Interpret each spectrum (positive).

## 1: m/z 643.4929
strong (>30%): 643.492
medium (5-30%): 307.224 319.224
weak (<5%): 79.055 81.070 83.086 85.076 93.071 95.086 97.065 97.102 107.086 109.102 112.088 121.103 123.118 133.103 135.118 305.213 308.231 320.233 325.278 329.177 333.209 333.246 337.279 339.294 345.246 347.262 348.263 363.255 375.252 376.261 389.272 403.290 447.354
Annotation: Ion formula probably C38H68NaO6+. Observed at 548 s.
Assigned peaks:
  79.055 = C6H7+
  81.070 = C6H9+
  83.086 = C6H11+
  93.071 = C7H9+
  95.086 = C7H11+
  97.065 = C6H9O+
  97.102 = C7H13+
  107.086 = C8H11+
  135.118 = C10H15+
  305.213 = C19H29O3+
  307.224 = C17H32NaO3+
  319.224 = C18H32NaO3+
  363.255 = C22H35O4+
  643.492 = C38H68NaO6+ precursor

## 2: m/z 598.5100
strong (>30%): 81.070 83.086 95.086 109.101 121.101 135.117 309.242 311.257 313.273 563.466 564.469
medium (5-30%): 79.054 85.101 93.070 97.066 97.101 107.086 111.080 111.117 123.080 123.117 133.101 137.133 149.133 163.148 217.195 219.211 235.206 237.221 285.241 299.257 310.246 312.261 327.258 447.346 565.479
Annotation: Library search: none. No confident formula. Low-mass fragments fit 163.148 C12H19+, 149.133 C11H17+, 137.133 C10H17+, 135.117 C10H15+, 133.101 C10H13+, 111.117 C8H15+, 109.101 C8H13+, 107.086 C8H11+, 97.101 C7H13+, 97.066 C6H9O+, 95.086 C7H11+, 93.070 C7H9+, 85.101 C6H13+, 83.086 C6H11+, 81.070 C6H9+, 79.054 C6H7+. Observed at 567 s.

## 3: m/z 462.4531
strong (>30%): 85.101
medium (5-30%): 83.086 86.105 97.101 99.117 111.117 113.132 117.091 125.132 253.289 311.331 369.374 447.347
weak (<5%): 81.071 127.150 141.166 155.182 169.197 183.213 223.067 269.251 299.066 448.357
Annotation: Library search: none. No confident formula. Low-mass fragments fit 125.132 C9H17+, 113.132 C8H17+, 111.117 C8H15+, 99.117 C7H15+, 97.101 C7H13+, 85.101 C6H13+, 83.086 C6H11+. Observed at 565 s.

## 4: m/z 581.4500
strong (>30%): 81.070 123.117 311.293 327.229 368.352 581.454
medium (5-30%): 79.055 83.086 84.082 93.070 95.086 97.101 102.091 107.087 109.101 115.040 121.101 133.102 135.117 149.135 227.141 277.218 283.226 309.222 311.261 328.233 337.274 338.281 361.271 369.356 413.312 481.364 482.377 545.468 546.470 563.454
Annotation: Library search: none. No confident formula. Low-mass fragments fit 135.117 C10H15+, 109.101 C8H13+, 107.087 C8H11+, 97.101 C7H13+, 95.086 C7H11+, 93.070 C7H9+, 84.082 C5H10N+, 83.086 C6H11+, 81.070 C6H9+, 79.055 C6H7+. Observed at 564 s.

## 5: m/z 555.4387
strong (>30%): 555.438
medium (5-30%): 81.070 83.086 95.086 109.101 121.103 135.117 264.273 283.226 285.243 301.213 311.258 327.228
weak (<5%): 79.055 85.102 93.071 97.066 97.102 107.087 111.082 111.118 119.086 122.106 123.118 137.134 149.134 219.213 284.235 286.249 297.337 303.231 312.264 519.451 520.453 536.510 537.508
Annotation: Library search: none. No confident formula. Low-mass fragments fit 135.117 C10H15+, 119.086 C9H11+, 111.118 C8H15+, 111.082 C7H11O+, 109.101 C8H13+, 97.102 C7H13+, 97.066 C6H9O+, 95.086 C7H11+, 93.071 C7H9+, 85.102 C6H13+, 83.086 C6H11+, 81.070 C6H9+, 79.055 C6H7+. Observed at 563 s.

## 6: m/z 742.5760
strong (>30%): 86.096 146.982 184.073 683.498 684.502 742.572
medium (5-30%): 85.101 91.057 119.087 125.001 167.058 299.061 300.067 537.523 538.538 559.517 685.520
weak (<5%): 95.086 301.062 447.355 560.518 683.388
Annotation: Likely the lipid PC O-34:3 (C42H80NO7P, [M+H]+). Estimated probability 0.70. Observed at 548 s.
Assigned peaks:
  85.101 = C6H13+
  86.096 = C5H12N+
  95.086 = C7H11+
  184.073 = C5H15NO4P+
  537.523 = C35H69O3+
  538.538 = C38H68N+
  683.498 = C39H72O7P+ loss of C3H9N
  742.572 = C42H81NO7P+ precursor

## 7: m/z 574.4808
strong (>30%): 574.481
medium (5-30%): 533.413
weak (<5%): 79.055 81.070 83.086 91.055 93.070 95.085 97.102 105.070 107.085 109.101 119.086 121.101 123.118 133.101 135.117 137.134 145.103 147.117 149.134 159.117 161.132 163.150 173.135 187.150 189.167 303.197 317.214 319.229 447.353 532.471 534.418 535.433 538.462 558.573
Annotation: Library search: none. No confident formula. Losses from the precursor: 2 H2O to 538.462, C2H2O to 532.471. Low-mass fragments fit 161.132 C12H17+, 159.117 C12H15+, 147.117 C11H15+, 135.117 C10H15+, 133.101 C10H13+, 119.086 C9H11+, 109.101 C8H13+, 107.085 C8H11+, 105.070 C8H9+, 97.102 C7H13+, 95.085 C7H11+, 93.070 C7H9+, 91.055 C7H7+, 83.086 C6H11+, 81.070 C6H9+, 79.055 C6H7+. Observed at 561 s.

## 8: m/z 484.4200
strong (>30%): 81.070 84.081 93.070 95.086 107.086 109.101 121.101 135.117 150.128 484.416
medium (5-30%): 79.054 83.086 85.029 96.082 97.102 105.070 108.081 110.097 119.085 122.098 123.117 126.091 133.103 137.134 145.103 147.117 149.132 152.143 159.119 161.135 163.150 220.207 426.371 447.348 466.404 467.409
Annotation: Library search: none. No confident formula. Low-mass fragments fit 152.143 C10H18N+, 150.128 C10H16N+, 149.132 C11H17+, 147.117 C11H15+, 135.117 C10H15+, 122.098 C8H12N+, 119.085 C9H11+, 110.097 C7H12N+, 109.101 C8H13+, 108.081 C7H10N+, 107.086 C8H11+, 105.070 C8H9+, 97.102 C7H13+, 96.082 C6H10N+, 95.086 C7H11+, 93.070 C7H9+, 85.029 C4H5O2+, 84.081 C5H10N+, 83.086 C6H11+, 81.070 C6H9+, 79.054 C6H7+. Observed at 560 s.

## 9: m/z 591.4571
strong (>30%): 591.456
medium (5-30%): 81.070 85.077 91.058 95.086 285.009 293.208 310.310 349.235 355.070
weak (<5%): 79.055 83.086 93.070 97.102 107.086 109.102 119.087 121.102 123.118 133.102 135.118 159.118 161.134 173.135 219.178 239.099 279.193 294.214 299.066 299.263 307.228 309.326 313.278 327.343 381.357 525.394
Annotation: Ion formula probably C34H64NaO6+. A better scan would help confirm this. Observed at 553 s.

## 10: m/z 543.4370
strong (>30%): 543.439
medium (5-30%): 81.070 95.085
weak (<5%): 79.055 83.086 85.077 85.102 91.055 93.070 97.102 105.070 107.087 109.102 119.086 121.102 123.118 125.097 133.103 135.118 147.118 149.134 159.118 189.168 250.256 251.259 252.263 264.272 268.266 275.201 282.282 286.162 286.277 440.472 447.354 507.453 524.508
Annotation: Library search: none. No confident formula. Low-mass fragments fit 149.134 C11H17+, 147.118 C11H15+, 119.086 C9H11+, 109.102 C8H13+, 107.087 C8H11+, 105.070 C8H9+, 97.102 C7H13+, 95.085 C7H11+, 93.070 C7H9+, 91.055 C7H7+, 85.102 C6H13+, 85.077 C4H9N2+, 83.086 C6H11+, 81.070 C6H9+, 79.055 C6H7+. Observed at 565 s.

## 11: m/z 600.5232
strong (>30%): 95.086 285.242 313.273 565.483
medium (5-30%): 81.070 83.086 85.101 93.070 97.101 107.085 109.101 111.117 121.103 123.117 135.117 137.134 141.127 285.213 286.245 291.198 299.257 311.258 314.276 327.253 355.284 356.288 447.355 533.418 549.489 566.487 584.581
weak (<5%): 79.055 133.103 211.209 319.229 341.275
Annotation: Ion formula probably C35H70NO6+. Observed at 552 s.
Assigned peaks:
  79.055 = C6H7+
  81.070 = C6H9+
  83.086 = C6H11+
  85.101 = C6H13+
  93.070 = C7H9+
  95.086 = C7H11+
  97.101 = C7H13+
  107.085 = C8H11+
  109.101 = C8H13+
  111.117 = C8H15+
  135.117 = C10H15+
  141.127 = C9H17O+
  285.242 = C17H33O3+
  299.257 = C18H35O3+
  311.258 = C19H35O3+
  313.273 = C19H37O3+
  327.253 = C19H35O4+
  355.284 = C21H39O4+
  565.483 = C35H65O5+ loss of H2O + NH3

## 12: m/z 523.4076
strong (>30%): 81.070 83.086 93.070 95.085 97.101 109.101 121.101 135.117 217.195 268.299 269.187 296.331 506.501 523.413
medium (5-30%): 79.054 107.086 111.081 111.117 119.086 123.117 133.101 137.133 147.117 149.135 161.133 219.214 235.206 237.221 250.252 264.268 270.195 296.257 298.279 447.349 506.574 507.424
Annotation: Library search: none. No confident formula. Low-mass fragments fit 161.133 C12H17+, 147.117 C11H15+, 137.133 C10H17+, 135.117 C10H15+, 133.101 C10H13+, 119.086 C9H11+, 111.117 C8H15+, 109.101 C8H13+, 107.086 C8H11+, 97.101 C7H13+, 95.085 C7H11+, 93.070 C7H9+, 83.086 C6H11+, 81.070 C6H9+, 79.054 C6H7+. Observed at 557 s.

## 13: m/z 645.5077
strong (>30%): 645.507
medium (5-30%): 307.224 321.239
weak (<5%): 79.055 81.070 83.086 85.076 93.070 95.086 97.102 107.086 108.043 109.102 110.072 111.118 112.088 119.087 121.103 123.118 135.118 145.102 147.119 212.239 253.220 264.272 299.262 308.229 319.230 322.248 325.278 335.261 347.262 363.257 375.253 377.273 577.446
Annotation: Ion formula probably C38H70NaO6+. Observed at 568 s.

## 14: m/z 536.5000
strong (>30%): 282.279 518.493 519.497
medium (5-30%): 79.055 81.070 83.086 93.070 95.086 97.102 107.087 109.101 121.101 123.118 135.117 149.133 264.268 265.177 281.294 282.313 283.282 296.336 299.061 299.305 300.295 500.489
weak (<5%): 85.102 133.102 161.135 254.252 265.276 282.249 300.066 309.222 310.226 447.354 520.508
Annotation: Ion formula probably C34H66NO3+. A better scan would help confirm this. Estimated probability 0.68. Observed at 555 s.
Assigned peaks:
  79.055 = C6H7+
  81.070 = C6H9+
  83.086 = C6H11+
  93.070 = C7H9+
  95.086 = C7H11+
  97.102 = C7H13+
  109.101 = C8H13+
  135.117 = C10H15+
  149.133 = C11H17+
  264.268 = C18H34N+
  282.279 = C18H36NO+
  518.493 = C34H64NO2+ loss of H2O

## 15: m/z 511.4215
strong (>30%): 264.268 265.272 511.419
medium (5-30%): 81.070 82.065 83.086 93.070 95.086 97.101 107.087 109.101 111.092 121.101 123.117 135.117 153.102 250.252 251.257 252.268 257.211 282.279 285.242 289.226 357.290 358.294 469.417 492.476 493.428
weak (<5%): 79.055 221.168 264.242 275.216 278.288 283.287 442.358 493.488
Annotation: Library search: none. No confident formula. Low-mass fragments fit 135.117 C10H15+, 111.092 C6H11N2+, 109.101 C8H13+, 107.087 C8H11+, 97.101 C7H13+, 95.086 C7H11+, 93.070 C7H9+, 83.086 C6H11+, 82.065 C5H8N+, 81.070 C6H9+. Observed at 558 s.

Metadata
Organisms in the study include: Homo sapiens, Propionibacterium acnes
Instrument: Q Exactive
Preparation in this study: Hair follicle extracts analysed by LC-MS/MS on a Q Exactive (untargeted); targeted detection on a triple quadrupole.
Study: hair follicles propimycin detection
Tags: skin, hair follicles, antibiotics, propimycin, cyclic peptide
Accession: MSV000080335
